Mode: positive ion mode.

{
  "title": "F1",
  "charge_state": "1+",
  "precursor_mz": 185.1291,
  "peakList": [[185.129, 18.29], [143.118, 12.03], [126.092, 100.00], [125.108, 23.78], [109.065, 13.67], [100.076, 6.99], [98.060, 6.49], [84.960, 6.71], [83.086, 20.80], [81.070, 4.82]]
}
Ion C9H17N2O2+, likely [M+H]+ of C9H16N2O2; structure open. Elutes at 4.1 min.
Ranked candidates for C9H16N2O2 [M+H]+: N-[3-(2-oxopyrrolidin-1-yl)propyl]acetamide, CC(=O)NCCCN1CCCC1=O (0.35); something else (0.65)
Peak assignments: m/z 185.129 C9H17N2O2+ (precursor); m/z 143.118 C7H15N2O+; m/z 126.092 C7H12NO+; m/z 125.108 C7H13N2+; m/z 109.065 C7H9O+; m/z 100.076 C5H10NO+; m/z 98.060 C5H8NO+; m/z 83.086 C6H11+; m/z 81.070 C6H9+

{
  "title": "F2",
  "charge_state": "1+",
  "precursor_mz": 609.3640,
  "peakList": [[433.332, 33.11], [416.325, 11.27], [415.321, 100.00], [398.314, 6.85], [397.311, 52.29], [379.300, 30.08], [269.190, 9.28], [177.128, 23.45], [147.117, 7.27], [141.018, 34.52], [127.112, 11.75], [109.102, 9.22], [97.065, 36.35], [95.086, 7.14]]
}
Ion C33H53O10+, likely [M+H]+ of C33H52O10; structure open. Elutes at 4.2 min.
Peak assignments: m/z 433.332 C27H45O4+; m/z 415.321 C27H43O3+; m/z 397.311 C27H41O2+; m/z 379.300 C27H39O+; m/z 269.190 C19H25O+; m/z 177.128 C12H17O+; m/z 147.117 C11H15+; m/z 141.018 C6H5O4+; m/z 127.112 C8H15O+; m/z 109.102 C8H13+; m/z 97.065 C6H9O+; m/z 95.086 C7H11+

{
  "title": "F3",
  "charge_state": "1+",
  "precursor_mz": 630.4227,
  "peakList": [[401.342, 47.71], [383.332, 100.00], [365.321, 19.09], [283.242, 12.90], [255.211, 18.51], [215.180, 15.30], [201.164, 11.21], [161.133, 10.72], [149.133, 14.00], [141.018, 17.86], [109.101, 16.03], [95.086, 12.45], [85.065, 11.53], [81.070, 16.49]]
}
Ion C33H60NO10+, likely [M+NH4]+ of C33H56O10; structure open. Elutes at 4.2 min.
Peak assignments: m/z 401.342 C27H45O2+; m/z 283.242 C21H31+; m/z 255.211 C19H27+; m/z 215.180 C16H23+; m/z 201.164 C15H21+; m/z 161.133 C12H17+; m/z 149.133 C11H17+; m/z 141.018 C6H5O4+; m/z 109.101 C8H13+; m/z 95.086 C7H11+; m/z 85.065 C5H9O+; m/z 81.070 C6H9+

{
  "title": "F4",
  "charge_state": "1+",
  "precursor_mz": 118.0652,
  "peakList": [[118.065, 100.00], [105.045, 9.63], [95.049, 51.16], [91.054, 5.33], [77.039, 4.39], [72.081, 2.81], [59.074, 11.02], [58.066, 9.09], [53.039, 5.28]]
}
The ion is C8H8N+. Elutes at 4.3 min.

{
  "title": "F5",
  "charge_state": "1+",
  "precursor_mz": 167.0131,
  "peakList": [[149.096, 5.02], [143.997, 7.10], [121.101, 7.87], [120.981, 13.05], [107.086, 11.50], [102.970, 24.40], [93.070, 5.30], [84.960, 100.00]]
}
Reads as inorganic or metal-containing ion. Elutes at 4.3 min.

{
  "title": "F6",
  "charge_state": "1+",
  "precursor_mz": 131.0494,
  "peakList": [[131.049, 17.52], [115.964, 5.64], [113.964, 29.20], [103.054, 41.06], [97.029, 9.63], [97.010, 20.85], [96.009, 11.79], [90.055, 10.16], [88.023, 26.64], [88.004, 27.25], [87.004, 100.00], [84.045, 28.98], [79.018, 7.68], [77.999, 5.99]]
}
The ion is C9H7O+. Possibly formed in the source. Some main peaks are unassigned, so the spectrum may be mixed. Elutes at 4.4 min.

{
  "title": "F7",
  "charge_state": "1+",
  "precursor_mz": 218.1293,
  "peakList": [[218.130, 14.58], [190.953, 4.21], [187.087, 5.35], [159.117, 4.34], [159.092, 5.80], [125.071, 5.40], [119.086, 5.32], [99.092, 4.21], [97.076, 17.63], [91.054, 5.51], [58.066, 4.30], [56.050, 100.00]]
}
[M+H]+ of C12H15N3O, probably Noramidopyrine, CNc1c(C)n(C)n(-c2ccccc2)c1=O. Elutes at 4.4 min.
Ranked candidates for C12H15N3O [M+H]+: Noramidopyrine, CNc1c(C)n(C)n(-c2ccccc2)c1=O (0.87); something else (0.13)
Peak assignments: m/z 218.130 C12H16N3O+ (precursor); m/z 187.087 C11H11N2O+; m/z 159.092 C10H11N2+; m/z 125.071 C6H9N2O+; m/z 119.086 C9H11+; m/z 99.092 C5H11N2+; m/z 97.076 C5H9N2+; m/z 91.054 C7H7+; m/z 58.066 C3H8N+; m/z 56.050 C3H6N+

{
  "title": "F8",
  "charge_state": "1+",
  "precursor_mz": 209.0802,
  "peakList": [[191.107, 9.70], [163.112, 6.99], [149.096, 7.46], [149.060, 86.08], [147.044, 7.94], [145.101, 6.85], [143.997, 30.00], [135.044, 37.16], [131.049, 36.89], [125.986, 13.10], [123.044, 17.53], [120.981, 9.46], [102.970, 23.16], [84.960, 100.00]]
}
Tentative composition C11H13O4+. This spectrum alone may not be enough to confirm it. Elutes at 4.4 min.
Peak assignments: m/z 149.060 C9H9O2+; m/z 147.044 C9H7O2+; m/z 135.044 C8H7O2+; m/z 131.049 C9H7O+; m/z 123.044 C7H7O2+

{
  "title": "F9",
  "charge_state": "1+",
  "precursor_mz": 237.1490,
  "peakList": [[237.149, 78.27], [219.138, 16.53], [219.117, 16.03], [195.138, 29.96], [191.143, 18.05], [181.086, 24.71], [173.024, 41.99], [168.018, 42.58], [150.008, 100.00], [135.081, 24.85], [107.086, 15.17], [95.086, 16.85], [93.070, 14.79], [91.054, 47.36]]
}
The ion is C14H21O3+. Elutes at 4.4 min.
Peak assignments: m/z 237.149 C14H21O3+ (precursor); m/z 219.138 C14H19O2+; m/z 195.138 C12H19O2+; m/z 191.143 C13H19O+; m/z 181.086 C10H13O3+; m/z 135.081 C9H11O+; m/z 107.086 C8H11+; m/z 95.086 C7H11+; m/z 93.070 C7H9+; m/z 91.054 C7H7+

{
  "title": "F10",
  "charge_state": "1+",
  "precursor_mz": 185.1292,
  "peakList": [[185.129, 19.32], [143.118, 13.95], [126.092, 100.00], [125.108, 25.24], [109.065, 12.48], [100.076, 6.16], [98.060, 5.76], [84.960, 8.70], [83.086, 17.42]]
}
Ion C9H17N2O2+, likely [M+H]+ of C9H16N2O2; structure open. Elutes at 4.5 min.
Ranked candidates for C9H16N2O2 [M+H]+: N-[3-(2-oxopyrrolidin-1-yl)propyl]acetamide, CC(=O)NCCCN1CCCC1=O (0.35); something else (0.65)
Peak assignments: m/z 185.129 C9H17N2O2+ (precursor); m/z 143.118 C7H15N2O+; m/z 126.092 C7H12NO+; m/z 125.108 C7H13N2+; m/z 109.065 C7H9O+; m/z 100.076 C5H10NO+; m/z 98.060 C5H8NO+; m/z 83.086 C6H11+

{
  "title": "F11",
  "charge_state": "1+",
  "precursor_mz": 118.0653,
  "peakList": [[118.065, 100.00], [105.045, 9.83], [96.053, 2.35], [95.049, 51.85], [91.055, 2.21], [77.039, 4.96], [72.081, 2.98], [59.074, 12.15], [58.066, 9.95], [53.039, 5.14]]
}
Tentative composition C8H8N+. Elutes at 4.5 min.

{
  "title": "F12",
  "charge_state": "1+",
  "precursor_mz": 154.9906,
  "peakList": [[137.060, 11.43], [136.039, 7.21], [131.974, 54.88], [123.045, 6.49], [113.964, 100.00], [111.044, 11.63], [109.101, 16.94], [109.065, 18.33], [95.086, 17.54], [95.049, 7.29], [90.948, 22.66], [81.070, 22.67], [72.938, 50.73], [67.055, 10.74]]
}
Probably not a sample metabolite as such: iron adduct ion, FeC4H7N2O+. Elutes at 4.5 min.

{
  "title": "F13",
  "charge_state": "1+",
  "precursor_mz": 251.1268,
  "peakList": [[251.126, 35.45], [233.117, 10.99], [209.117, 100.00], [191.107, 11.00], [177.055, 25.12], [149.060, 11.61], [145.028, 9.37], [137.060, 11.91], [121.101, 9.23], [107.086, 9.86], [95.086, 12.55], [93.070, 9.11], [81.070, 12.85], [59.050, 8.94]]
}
Probably not a sample metabolite as such: magnesium adduct ion, MgC14H17N3+. Elutes at 4.5 min.

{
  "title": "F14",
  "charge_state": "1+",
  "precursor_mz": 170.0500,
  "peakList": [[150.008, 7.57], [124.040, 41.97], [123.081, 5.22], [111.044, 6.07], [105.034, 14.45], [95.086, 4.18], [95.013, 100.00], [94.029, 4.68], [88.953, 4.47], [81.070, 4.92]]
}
By mass alone: 123.081 C8H11O+. Elutes at 4.5 min.

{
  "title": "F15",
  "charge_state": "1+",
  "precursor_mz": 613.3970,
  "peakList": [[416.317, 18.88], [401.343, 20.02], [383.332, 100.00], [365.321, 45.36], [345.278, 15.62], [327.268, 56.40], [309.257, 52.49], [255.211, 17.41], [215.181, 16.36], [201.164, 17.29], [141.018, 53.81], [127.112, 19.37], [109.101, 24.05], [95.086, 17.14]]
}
Ion C33H57O10+, likely [M+H]+ of C33H56O10; structure open. Elutes at 4.5 min.
Peak assignments: m/z 401.343 C27H45O2+; m/z 383.332 C27H43O+; m/z 345.278 C23H37O2+; m/z 327.268 C23H35O+; m/z 309.257 C23H33+; m/z 255.211 C19H27+; m/z 215.181 C16H23+; m/z 201.164 C15H21+; m/z 141.018 C6H5O4+; m/z 127.112 C8H15O+; m/z 109.101 C8H13+; m/z 95.086 C7H11+

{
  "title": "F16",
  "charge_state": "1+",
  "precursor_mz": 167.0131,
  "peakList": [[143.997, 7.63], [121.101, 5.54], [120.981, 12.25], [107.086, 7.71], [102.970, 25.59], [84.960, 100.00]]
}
Reads as inorganic or metal-containing ion. Elutes at 4.5 min.

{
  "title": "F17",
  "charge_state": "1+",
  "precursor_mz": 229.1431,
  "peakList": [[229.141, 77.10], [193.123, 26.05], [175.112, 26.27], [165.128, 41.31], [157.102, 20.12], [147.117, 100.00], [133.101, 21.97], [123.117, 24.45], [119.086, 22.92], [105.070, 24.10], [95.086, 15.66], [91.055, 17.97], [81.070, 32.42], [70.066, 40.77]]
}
Precursor loses 2 H2O to 193.123, 3 H2O to 175.112, CH2O2 + H2O to 165.128. By mass alone: 165.128 C11H17O+, 123.117 C9H15+, 95.086 C7H11+, 81.070 C6H9+, 70.066 C4H8N+. Commonly read as 70.066 (proline immonium), though other structures fit. Elutes at 4.6 min.

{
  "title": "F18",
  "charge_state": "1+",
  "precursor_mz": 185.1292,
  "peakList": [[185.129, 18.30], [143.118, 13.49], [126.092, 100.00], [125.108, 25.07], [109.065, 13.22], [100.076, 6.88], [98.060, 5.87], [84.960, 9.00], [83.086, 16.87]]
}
Ion C9H17N2O2+, likely [M+H]+ of C9H16N2O2; structure open. Elutes at 4.6 min.
Ranked candidates for C9H16N2O2 [M+H]+: N-[3-(2-oxopyrrolidin-1-yl)propyl]acetamide, CC(=O)NCCCN1CCCC1=O (0.35); something else (0.65)
Peak assignments: m/z 185.129 C9H17N2O2+ (precursor); m/z 143.118 C7H15N2O+; m/z 126.092 C7H12NO+; m/z 125.108 C7H13N2+; m/z 109.065 C7H9O+; m/z 100.076 C5H10NO+; m/z 98.060 C5H8NO+; m/z 83.086 C6H11+

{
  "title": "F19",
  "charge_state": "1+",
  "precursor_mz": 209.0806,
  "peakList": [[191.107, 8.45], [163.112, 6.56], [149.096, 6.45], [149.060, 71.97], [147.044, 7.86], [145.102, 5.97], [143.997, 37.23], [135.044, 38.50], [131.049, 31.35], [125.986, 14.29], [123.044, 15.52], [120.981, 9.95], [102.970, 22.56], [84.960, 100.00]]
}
Tentative composition C11H13O4+. This spectrum alone may not be enough to confirm it. Some main peaks are unassigned, so the spectrum may be mixed. Elutes at 4.6 min.

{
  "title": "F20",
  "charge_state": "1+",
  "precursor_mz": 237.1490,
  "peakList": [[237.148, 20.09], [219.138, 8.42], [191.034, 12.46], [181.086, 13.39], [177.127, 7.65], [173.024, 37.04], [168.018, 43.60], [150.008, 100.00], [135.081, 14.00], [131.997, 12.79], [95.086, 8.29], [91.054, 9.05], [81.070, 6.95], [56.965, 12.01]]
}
The ion is C14H21O3+. This scan alone may not settle the call. Some main peaks are unassigned, so the spectrum may be mixed. Elutes at 4.6 min.

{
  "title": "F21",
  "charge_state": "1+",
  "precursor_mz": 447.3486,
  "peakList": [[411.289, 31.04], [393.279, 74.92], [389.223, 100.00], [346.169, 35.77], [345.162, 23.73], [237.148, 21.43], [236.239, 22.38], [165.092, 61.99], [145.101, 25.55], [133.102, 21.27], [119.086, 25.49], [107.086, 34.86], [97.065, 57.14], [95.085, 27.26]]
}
Tentative composition C28H47O4+. Elutes at 4.6 min.
Peak assignments: m/z 237.148 C14H21O3+; m/z 165.092 C10H13O2+; m/z 145.101 C11H13+; m/z 133.102 C10H13+; m/z 119.086 C9H11+; m/z 107.086 C8H11+; m/z 97.065 C6H9O+; m/z 95.085 C7H11+

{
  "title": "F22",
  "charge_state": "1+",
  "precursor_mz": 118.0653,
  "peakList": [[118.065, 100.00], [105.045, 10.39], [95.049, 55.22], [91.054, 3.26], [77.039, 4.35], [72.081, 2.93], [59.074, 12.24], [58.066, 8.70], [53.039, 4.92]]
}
Tentative composition C8H8N+. Elutes at 4.7 min.

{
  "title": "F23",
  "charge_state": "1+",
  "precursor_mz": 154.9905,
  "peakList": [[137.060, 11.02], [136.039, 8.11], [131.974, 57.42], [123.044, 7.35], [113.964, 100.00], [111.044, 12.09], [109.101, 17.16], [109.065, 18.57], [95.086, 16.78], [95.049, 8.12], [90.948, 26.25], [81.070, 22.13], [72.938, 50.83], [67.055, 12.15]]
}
Reads as inorganic or metal-containing ion. Elutes at 4.7 min.

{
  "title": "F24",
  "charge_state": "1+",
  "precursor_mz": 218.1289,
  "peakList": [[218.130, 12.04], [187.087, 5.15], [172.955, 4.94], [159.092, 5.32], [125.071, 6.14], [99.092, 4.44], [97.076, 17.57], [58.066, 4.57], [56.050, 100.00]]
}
[M+H]+ of C12H15N3O, probably Noramidopyrine, CNc1c(C)n(C)n(-c2ccccc2)c1=O. Elutes at 4.7 min.
Ranked candidates for C12H15N3O [M+H]+: Noramidopyrine, CNc1c(C)n(C)n(-c2ccccc2)c1=O (0.88); something else (0.12)
Peak assignments: m/z 218.130 C12H16N3O+ (precursor); m/z 187.087 C11H11N2O+; m/z 159.092 C10H11N2+; m/z 125.071 C6H9N2O+; m/z 99.092 C5H11N2+; m/z 97.076 C5H9N2+; m/z 58.066 C3H8N+; m/z 56.050 C3H6N+

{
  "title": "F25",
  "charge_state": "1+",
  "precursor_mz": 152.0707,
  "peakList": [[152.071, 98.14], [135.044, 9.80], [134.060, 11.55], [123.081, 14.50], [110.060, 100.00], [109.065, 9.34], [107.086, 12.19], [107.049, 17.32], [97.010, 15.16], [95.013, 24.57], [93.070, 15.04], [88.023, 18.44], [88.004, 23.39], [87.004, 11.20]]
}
Ion C8H10NO2+, likely [M+H]+ of C8H9NO2; structure open. Elutes at 4.8 min.
Ranked candidates for C8H9NO2 [M+H]+: Acetaminophen, CC(=O)Nc1ccc(O)cc1 (0.36); 2,6,8,8a-tetrahydro-1,2-benzoxazin-7-one, O=C1CC=C2C=CNOC2C1 (0.04); something else (0.60)
Peak assignments: m/z 152.071 C8H10NO2+ (precursor); m/z 135.044 C8H7O2+; m/z 134.060 C8H8NO+; m/z 110.060 C6H8NO+; m/z 109.065 C7H9O+; m/z 107.049 C7H7O+; m/z 95.013 C5H3O2+; m/z 93.070 C7H9+

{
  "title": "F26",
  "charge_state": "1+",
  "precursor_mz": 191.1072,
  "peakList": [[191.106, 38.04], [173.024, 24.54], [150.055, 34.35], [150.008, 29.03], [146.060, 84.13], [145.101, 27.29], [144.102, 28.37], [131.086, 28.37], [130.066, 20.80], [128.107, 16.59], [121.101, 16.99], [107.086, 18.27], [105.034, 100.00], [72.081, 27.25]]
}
The ion is C12H15O2+. This scan alone may not settle the call. Elutes at 4.8 min.

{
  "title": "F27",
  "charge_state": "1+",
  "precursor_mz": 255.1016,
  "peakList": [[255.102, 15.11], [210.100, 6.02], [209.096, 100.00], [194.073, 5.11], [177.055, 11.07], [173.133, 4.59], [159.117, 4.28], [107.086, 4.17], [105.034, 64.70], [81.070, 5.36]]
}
[M+H]+ of C16H14O3, probably Ketoprofen, CC(C(=O)O)c1cccc(C(=O)c2ccccc2)c1. Elutes at 4.8 min.
Ranked candidates for C16H14O3 [M+H]+: Ketoprofen, CC(C(=O)O)c1cccc(C(=O)c2ccccc2)c1 (0.72); something else (0.28)
Peak assignments: m/z 255.102 C16H15O3+ (precursor); m/z 209.096 C15H13O+; m/z 177.055 C10H9O3+; m/z 107.086 C8H11+; m/z 105.034 C7H5O+ benzoyl; m/z 81.070 C6H9+

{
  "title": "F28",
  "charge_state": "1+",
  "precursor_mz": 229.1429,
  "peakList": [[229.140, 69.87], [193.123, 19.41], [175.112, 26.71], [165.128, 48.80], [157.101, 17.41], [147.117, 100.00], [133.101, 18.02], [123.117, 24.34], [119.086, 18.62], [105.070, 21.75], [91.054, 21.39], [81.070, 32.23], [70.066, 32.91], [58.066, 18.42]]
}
Precursor loses 2 H2O to 193.123, 3 H2O to 175.112, CH2O2 + H2O to 165.128. By mass alone: 165.128 C11H17O+, 123.117 C9H15+, 81.070 C6H9+, 70.066 C4H8N+, 58.066 C3H8N+. Commonly read as 70.066 (proline immonium), though other structures fit. Elutes at 4.8 min.

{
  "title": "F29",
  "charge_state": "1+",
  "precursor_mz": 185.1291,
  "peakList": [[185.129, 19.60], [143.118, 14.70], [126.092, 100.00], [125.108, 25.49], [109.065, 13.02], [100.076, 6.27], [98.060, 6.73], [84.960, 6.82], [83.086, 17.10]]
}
Ion C9H17N2O2+, likely [M+H]+ of C9H16N2O2; structure open. Elutes at 4.8 min.
Ranked candidates for C9H16N2O2 [M+H]+: N-[3-(2-oxopyrrolidin-1-yl)propyl]acetamide, CC(=O)NCCCN1CCCC1=O (0.35); something else (0.65)
Peak assignments: m/z 185.129 C9H17N2O2+ (precursor); m/z 143.118 C7H15N2O+; m/z 126.092 C7H12NO+; m/z 125.108 C7H13N2+; m/z 109.065 C7H9O+; m/z 100.076 C5H10NO+; m/z 98.060 C5H8NO+; m/z 83.086 C6H11+

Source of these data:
Species: Homo sapiens
Mass spectrometer: Q Exactive
Method: C18 positive ESI, Q Exactive
Material: urine
Clinical group: healthy
Extract: methanol
Data set: Amerindians UrbanizationGradient
